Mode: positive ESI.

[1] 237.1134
95.087 17
99.081 15 C6H11O+
119.048 100 C8H7O+
120.051 15
171.985 11
186.996 16
208.013 8
Assignment: Ion formula probably C13H17O4+. (p = 0.53). Observed at 331 s.

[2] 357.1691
110.072 11
119.049 100 C8H7O+
120.052 12
176.981 13
203.127 9 C10H19O4+
219.108 8
237.110 28 C13H17O4+
238.115 8
270.009 10
281.081 13
Assignment: Ion formula probably C21H25O5+. A better scan would help confirm this. (p = 0.72). Observed at 330 s.

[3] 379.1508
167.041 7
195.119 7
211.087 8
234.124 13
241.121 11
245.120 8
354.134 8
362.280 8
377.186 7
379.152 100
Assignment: Ion formula probably C21H24NaO5+. Another ion of the same compound would help confirm this. Observed at 330 s.

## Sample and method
Organism or sample type: Homo sapiens
MS platform: maXis
Preparation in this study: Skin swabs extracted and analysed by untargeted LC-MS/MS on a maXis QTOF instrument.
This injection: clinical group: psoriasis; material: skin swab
Dataset: Skin psoriasis molecular cartography study - full data - Subject 1-22
Tags: Skin, Psoriasis
Accession: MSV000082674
